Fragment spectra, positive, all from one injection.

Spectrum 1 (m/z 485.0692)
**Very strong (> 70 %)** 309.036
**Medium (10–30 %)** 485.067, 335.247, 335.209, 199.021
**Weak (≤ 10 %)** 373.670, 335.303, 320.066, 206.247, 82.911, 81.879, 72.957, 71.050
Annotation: Best ion formula, uncertain: C21H18NaO12+. Retention time: 4.8 min.
Structure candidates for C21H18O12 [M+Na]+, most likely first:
- kaempferol 5-O-glucuronide, O=C(O)C1OC(Oc2cc(O)cc3oc(-c4ccc(O)cc4)c(O)c(=O)c23)C(O)C(O)C1O (0.13)
- O=C(O)C1OC(Oc2c(-c3ccc(O)c(O)c3)oc3cccc(O)c3c2=O)C(O)C(O)C1O (0.08)
- O=C(O)C1OC(Oc2ccc(-c3coc4cc(O)ccc4c3=O)c(O)c2O)C(O)C(O)C1O (0.03)
- not listed (0.76)
Peaks:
- 199.021 C6H8NaO6+
- 309.036 C15H10NaO6+
- 485.067 precursor

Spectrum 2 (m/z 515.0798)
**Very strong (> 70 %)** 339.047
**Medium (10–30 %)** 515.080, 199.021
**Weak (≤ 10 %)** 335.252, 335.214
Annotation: Best ion formula, uncertain: C22H20NaO13+. Retention time: 4.9 min.
Peaks:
- 199.021 C6H8NaO6+
- 339.047 C16H12NaO7+
- 515.080 precursor

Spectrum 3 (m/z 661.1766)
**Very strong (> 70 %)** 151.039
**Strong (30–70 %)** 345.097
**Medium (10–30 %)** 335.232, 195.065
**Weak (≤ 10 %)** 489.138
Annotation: Best ion formula, uncertain: C31H33O16+. Retention time: 5.0 min.
Peaks:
- 151.039 C8H7O3+
- 195.065 C10H11O4+
- 345.097 C18H17O7+
- 489.138 C24H25O11+

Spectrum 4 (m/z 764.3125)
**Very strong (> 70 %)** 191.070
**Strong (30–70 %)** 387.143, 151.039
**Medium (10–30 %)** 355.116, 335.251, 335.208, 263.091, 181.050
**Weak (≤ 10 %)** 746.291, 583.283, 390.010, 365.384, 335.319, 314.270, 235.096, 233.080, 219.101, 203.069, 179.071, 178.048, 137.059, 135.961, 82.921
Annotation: Tentatively COc1cc(C2OC(c3cc(OC)c(OC(CO)C(O)c4ccc(OC5OC(CO)C(O)C(O)C5O)c(OC)c4)c(OC)c3)C3COCC23)ccc1O or a related isomer (C37H46O16, [M+NH4]+). Class: Lignan glycosides. Retention time: 5.0 min.
Peaks:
- 137.059 C8H9O2+
- 151.039 C8H7O3+
- 179.071 C10H11O3+
- 181.050 C9H9O4+
- 191.070 C11H11O3+
- 233.080 C13H13O4+
- 235.096 C13H15O4+
- 263.091 C14H15O5+
- 314.270 C18H36NO3+
- 335.208 C16H31O7+
- 355.116 C20H19O6+
- 387.143 C21H23O7+

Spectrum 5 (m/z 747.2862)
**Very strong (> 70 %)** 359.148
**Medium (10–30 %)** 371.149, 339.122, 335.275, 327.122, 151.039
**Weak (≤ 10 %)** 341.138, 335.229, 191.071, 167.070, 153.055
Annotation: Likely formula C37H46O16 ([M+H]+, ion C37H47O16+). Retention time: 5.1 min.
Structure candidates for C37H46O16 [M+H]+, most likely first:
- COc1cc(C(O)C(CO)Oc2c(OC)cc(C3Oc4c(OC)cc(C=CCO)cc4C3COC3OC(CO)C(O)C(O)C3O)cc2OC)ccc1O (0.20)
- not listed (0.80)
Peaks:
- 151.039 C8H7O3+
- 153.055 C8H9O3+
- 167.070 C9H11O3+
- 191.071 C11H11O3+
- 327.122 C19H19O5+
- 335.275 C25H35+
- 339.122 C20H19O5+
- 341.138 C20H21O5+
- 359.148 C20H23O6+
- 371.149 C21H23O6+

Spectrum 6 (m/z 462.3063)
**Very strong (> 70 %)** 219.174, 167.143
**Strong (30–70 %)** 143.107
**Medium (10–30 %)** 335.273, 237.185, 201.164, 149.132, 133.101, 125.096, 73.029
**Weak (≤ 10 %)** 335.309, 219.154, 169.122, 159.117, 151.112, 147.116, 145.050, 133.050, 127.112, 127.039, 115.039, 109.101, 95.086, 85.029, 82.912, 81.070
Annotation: Likely formula C23H40O8 ([M+NH4]+, ion C23H44NO8+). Retention time: 5.2 min.
Peaks:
- 73.029 C3H5O2+
- 81.070 C6H9+
- 85.029 C4H5O2+
- 95.086 C7H11+
- 109.101 C8H13+
- 115.039 C5H7O3+
- 125.096 C8H13O+
- 127.039 C6H7O3+
- 127.112 C8H15O+
- 133.050 C5H9O4+
- 133.101 C10H13+
- 143.107 C8H15O2+
- 145.050 C6H9O4+
- 149.132 C11H17+
- 151.112 C10H15O+
- 159.117 C12H15+
- 167.143 C11H19O+
- 169.122 C10H17O2+
- 201.164 C15H21+
- 219.174 C15H23O+
- 237.185 C15H25O2+

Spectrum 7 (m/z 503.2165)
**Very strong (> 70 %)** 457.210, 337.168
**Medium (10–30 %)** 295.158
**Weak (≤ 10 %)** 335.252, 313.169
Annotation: Precursor loses CH2O2 to 457.210. Tentative formulas, best first: C21H35N4O8S+, score 0.16. Retention time: 5.2 min.

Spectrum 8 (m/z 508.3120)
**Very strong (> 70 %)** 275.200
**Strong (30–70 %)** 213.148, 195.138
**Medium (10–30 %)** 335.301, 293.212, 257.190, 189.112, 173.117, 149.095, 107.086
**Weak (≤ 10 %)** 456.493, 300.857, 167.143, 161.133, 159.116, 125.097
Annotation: Best ion formula, uncertain: C24H46NO10+. Retention time: 5.4 min.
Peaks:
- 107.086 C8H11+
- 125.097 C8H13O+
- 159.116 C12H15+
- 161.133 C12H17+
- 167.143 C11H19O+
- 173.117 C9H17O3+
- 189.112 C9H17O4+
- 195.138 C12H19O2+
- 213.148 C12H21O3+
- 257.190 C18H25O+
- 275.200 C18H27O2+

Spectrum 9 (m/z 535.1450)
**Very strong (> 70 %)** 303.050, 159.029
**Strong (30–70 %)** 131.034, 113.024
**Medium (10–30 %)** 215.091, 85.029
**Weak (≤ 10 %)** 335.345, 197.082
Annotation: Tentatively Parthenosin, CCCCOC(=O)C1OC(Oc2c(-c3ccc(O)c(O)c3)oc3cc(O)cc(O)c3c2=O)C(O)C(O)C1O or a related isomer (C25H26O13, [M+H]+). Retention time: 5.8 min.
Structure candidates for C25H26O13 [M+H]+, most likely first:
- Parthenosin, CCCCOC(=O)C1OC(Oc2c(-c3ccc(O)c(O)c3)oc3cc(O)cc(O)c3c2=O)C(O)C(O)C1O (0.67)
- CCCCOC1OC(C(=O)Oc2c(-c3ccc(O)c(O)c3)oc3cc(O)cc(O)c3c2=O)C(O)C(O)C1O (0.06)
- not listed (0.27)
Peaks:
- 85.029 C4H5O2+
- 113.024 C5H5O3+
- 131.034 C5H7O4+
- 159.029 C6H7O5+
- 197.082 C10H13O4+
- 215.091 C10H15O5+
- 303.050 C15H11O7+

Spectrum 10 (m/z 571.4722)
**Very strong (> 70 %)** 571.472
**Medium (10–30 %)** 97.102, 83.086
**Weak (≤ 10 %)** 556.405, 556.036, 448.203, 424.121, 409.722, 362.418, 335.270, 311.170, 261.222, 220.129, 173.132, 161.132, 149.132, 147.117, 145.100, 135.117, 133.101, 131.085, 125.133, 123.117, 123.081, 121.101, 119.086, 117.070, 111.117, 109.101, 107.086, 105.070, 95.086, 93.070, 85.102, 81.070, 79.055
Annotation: Best ion formula, uncertain: C37H63O4+. Retention time: 6.4 min.
Peaks:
- 79.055 C6H7+
- 81.070 C6H9+
- 83.086 C6H11+
- 85.102 C6H13+
- 93.070 C7H9+
- 95.086 C7H11+
- 97.102 C7H13+
- 105.070 C8H9+
- 107.086 C8H11+
- 109.101 C8H13+
- 111.117 C8H15+
- 117.070 C9H9+
- 119.086 C9H11+
- 121.101 C9H13+
- 123.081 C8H11O+
- 123.117 C9H15+
- 125.133 C9H17+
- 131.085 C10H11+
- 133.101 C10H13+
- 135.117 C10H15+
- 145.100 C11H13+
- 147.117 C11H15+
- 149.132 C11H17+
- 161.132 C12H17+
- 173.132 C13H17+
- 261.222 C18H29O+
- 571.472 precursor

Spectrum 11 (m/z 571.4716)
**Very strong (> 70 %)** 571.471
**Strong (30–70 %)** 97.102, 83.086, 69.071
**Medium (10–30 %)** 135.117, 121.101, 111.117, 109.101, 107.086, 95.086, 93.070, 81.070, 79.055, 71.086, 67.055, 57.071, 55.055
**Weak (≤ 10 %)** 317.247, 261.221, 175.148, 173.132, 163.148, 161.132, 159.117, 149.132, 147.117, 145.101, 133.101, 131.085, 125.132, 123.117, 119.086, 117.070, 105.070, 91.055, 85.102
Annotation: Best ion formula, uncertain: C37H63O4+. Retention time: 7.4 min.
Peaks:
- 55.055 C4H7+
- 57.071 C4H9+
- 67.055 C5H7+
- 69.071 C5H9+
- 71.086 C5H11+
- 79.055 C6H7+
- 81.070 C6H9+
- 83.086 C6H11+
- 85.102 C6H13+
- 91.055 C7H7+
- 93.070 C7H9+
- 95.086 C7H11+
- 97.102 C7H13+
- 105.070 C8H9+
- 107.086 C8H11+
- 109.101 C8H13+
- 111.117 C8H15+
- 117.070 C9H9+
- 119.086 C9H11+
- 121.101 C9H13+
- 123.117 C9H15+
- 125.132 C9H17+
- 131.085 C10H11+
- 133.101 C10H13+
- 135.117 C10H15+
- 145.101 C11H13+
- 147.117 C11H15+
- 149.132 C11H17+
- 159.117 C12H15+
- 161.132 C12H17+
- 163.148 C12H19+
- 173.132 C13H17+
- 175.148 C13H19+
- 261.221 C18H29O+
- 317.247 C21H33O2+
- 571.471 precursor

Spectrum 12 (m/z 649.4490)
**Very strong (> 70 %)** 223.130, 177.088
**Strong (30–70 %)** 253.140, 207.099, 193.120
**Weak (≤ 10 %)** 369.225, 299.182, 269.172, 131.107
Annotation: Tentative formulas, best first: C32H66NaO11+, score 0.10. Retention time: 7.5 min.

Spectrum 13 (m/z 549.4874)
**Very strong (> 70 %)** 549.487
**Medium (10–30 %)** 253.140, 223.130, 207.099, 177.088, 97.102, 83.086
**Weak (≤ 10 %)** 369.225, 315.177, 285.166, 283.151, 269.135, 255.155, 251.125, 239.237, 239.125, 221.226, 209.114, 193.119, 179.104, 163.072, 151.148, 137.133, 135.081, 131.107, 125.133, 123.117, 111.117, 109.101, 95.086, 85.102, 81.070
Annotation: Ion formula C35H65O4+; adduct and structure open. This scan alone may not settle the call. Retention time: 7.5 min.

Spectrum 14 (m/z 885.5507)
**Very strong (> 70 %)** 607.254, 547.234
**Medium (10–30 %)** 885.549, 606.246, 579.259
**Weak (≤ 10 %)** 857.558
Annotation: Tentatively Pheophytin-b, C=Cc1c(C)c2cc3nc(c4c5[nH]c(cc6nc(cc1[nH]2)C(C=O)=C6CC)c(C)c5C(=O)C4C(=O)OC)C(CCC(=O)OCC=C(C)CCCC(C)CCCC(C)CCCC(C)C)C3C or a related isomer (C55H72N4O6, [M+H]+). Class: Tetrapyrroles and derivatives. Retention time: 7.6 min.
Structure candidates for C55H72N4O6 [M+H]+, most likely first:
- Pheophytin-b, C=Cc1c(C)c2cc3nc(c4c5[nH]c(cc6nc(cc1[nH]2)C(C=O)=C6CC)c(C)c5C(=O)C4C(=O)OC)C(CCC(=O)OCC=C(C)CCCC(C)CCCC(C)CCCC(C)C)C3C (0.67)
- not listed (0.33)
Peaks:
- 547.234 C33H31N4O4+
- 579.259 C34H35N4O5+
- 606.246 C35H34N4O6+•
- 607.254 C35H35N4O6+
- 857.558 C54H73N4O5+
- 885.549 precursor

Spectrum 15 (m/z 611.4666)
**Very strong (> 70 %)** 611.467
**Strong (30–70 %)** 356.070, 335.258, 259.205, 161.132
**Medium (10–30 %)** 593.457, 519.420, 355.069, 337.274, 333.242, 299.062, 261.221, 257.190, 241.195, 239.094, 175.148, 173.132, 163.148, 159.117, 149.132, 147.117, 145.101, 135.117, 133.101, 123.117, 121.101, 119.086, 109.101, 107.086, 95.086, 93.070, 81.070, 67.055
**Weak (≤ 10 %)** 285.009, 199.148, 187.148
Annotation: Ion formula C39H63O5+; adduct and structure open. Retention time: 7.8 min.
Peaks:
- 67.055 C5H7+
- 81.070 C6H9+
- 93.070 C7H9+
- 95.086 C7H11+
- 107.086 C8H11+
- 109.101 C8H13+
- 119.086 C9H11+
- 121.101 C9H13+
- 123.117 C9H15+
- 133.101 C10H13+
- 135.117 C10H15+
- 145.101 C11H13+
- 147.117 C11H15+
- 149.132 C11H17+
- 159.117 C12H15+
- 161.132 C12H17+
- 163.148 C12H19+
- 173.132 C13H17+
- 175.148 C13H19+
- 187.148 C14H19+
- 199.148 C15H19+
- 241.195 C18H25+
- 257.190 C18H25O+
- 259.205 C18H27O+
- 261.221 C18H29O+
- 333.242 C21H33O3+
- 335.258 C21H35O3+
- 337.274 C21H37O3+
- 519.420 C36H55O2+
- 593.457 C39H61O4+
- 611.467 precursor

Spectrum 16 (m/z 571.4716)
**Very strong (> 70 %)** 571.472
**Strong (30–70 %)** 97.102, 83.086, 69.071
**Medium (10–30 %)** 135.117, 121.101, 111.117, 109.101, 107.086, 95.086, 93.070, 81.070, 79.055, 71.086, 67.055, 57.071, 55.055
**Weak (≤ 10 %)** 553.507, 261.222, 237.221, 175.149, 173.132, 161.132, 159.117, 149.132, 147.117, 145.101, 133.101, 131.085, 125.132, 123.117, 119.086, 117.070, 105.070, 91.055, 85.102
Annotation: Best ion formula, uncertain: C37H63O4+. Retention time: 7.9 min.
Peaks:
- 55.055 C4H7+
- 57.071 C4H9+
- 67.055 C5H7+
- 69.071 C5H9+
- 71.086 C5H11+
- 79.055 C6H7+
- 81.070 C6H9+
- 83.086 C6H11+
- 85.102 C6H13+
- 91.055 C7H7+
- 93.070 C7H9+
- 95.086 C7H11+
- 97.102 C7H13+
- 105.070 C8H9+
- 107.086 C8H11+
- 109.101 C8H13+
- 111.117 C8H15+
- 117.070 C9H9+
- 119.086 C9H11+
- 121.101 C9H13+
- 123.117 C9H15+
- 125.132 C9H17+
- 131.085 C10H11+
- 133.101 C10H13+
- 135.117 C10H15+
- 145.101 C11H13+
- 147.117 C11H15+
- 149.132 C11H17+
- 159.117 C12H15+
- 161.132 C12H17+
- 173.132 C13H17+
- 175.149 C13H19+
- 237.221 C16H29O+
- 261.222 C18H29O+
- 571.472 precursor

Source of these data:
Organism: Argentina anserina
Acquired on: Orbitrap Fusion
This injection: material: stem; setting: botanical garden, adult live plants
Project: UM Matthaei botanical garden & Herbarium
Keywords: Plant peptides
